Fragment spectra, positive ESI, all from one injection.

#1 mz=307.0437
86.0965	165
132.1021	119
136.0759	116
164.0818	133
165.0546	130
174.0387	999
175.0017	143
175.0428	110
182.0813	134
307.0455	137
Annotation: Mass differences fit C5H8O4 to 175.0017. By mass alone: 86.0965 C5H12N+. Retention 28 s.

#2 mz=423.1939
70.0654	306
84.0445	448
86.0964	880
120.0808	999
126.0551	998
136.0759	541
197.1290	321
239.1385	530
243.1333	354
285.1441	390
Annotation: Mass differences fit C6H12O6 to 243.1333. By mass alone: 120.0808 C8H10N+, 86.0964 C5H12N+, 84.0445 C4H6NO+, 70.0654 C4H8N+. Candidate ion formulas, none certain: C21H31N2O5S+, score 0.36; C24H27N2O5+, score 0.12. Retention 94 s.

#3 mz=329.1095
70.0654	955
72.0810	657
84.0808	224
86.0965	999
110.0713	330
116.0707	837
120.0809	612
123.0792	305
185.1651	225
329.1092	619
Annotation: By mass alone: 120.0809 C8H10N+, 116.0707 C5H10NO2+, 86.0965 C5H12N+, 84.0808 C5H10N+, 72.0810 C4H10N+, 70.0654 C4H8N+. Retention 108 s.

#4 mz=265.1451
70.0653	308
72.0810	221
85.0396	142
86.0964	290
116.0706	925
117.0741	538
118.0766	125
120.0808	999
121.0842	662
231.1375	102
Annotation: By mass alone: 120.0808 C8H10N+, 86.0964 C5H12N+, 72.0810 C4H10N+, 70.0653 C4H8N+. Retention 123 s.

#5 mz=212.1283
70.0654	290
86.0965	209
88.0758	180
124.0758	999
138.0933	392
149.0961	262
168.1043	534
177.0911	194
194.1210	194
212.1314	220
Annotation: Ion C11H18NO3+, likely [M+H]+ of C11H17NO3; structure open. Retention 134 s.
Peaks: 70.0654 = C4H8N+ | 86.0965 = C5H12N+ | 88.0758 = C4H10NO+ | 124.0758 = C7H10NO+ loss of C4H8O2 | 149.0961 = C10H13O+ loss of CH5NO2 | 177.0911 = C11H13O2+ loss of H2O + NH3

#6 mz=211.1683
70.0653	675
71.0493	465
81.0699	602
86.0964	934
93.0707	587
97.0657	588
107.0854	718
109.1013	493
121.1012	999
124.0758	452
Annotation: By mass alone: 121.1012 C9H13+, 109.1013 C8H13+, 107.0854 C8H11+, 97.0657 C6H9O+, 93.0707 C7H9+, 81.0699 C6H9+. Retention 141 s.

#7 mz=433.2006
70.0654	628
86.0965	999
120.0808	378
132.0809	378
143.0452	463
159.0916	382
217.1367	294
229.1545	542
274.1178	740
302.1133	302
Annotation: By mass alone: 132.0809 C9H10N+, 120.0808 C8H10N+, 86.0965 C5H12N+, 70.0654 C4H8N+. Candidate ion formulas, none certain: C19H33N2O7S+, score 0.09. Retention 164 s.

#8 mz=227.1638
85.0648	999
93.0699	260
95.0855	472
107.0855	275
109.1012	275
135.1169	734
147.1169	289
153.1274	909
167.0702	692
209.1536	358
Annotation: Mass differences fit H2O to 209.1536. By mass alone: 135.1169 C10H15+, 109.1012 C8H13+, 107.0855 C8H11+, 95.0855 C7H11+, 93.0699 C7H9+. Retention 181 s.

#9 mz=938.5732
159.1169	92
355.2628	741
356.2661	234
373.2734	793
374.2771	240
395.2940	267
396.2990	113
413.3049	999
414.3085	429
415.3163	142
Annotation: By mass alone: 159.1169 C12H15+. Retention 264 s.

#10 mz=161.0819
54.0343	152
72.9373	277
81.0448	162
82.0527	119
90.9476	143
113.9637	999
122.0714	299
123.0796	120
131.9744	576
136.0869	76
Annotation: The ion is C8H9N4+. Much of the strong signal is not assigned to this ion. Retention 339 s.

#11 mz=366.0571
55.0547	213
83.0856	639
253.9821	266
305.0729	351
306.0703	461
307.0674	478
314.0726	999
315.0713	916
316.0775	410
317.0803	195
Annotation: By mass alone: 83.0856 C6H11+, 55.0547 C4H7+. Retention 470 s.

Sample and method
Sample origin: Mus musculus
Acquired on: Q-Exactive
Study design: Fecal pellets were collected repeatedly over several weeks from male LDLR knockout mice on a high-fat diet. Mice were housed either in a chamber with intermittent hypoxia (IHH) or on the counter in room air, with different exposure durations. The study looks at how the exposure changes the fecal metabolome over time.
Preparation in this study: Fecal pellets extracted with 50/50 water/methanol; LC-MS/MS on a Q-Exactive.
Latitude and longitude as deposited: 32.84 N, 117.26 W
Cage: 4
Material: feces
Genotype: LDLR knockout
Time: collection 7
Treatment: room air control
Medium: high-fat diet
Setting: On counter
Dose: 8 weeks
Extract: 50/50 water/methanol
Dataset: Mouse Fecal Metabolites
Keywords: Mouse, Fecal, Feces
Repository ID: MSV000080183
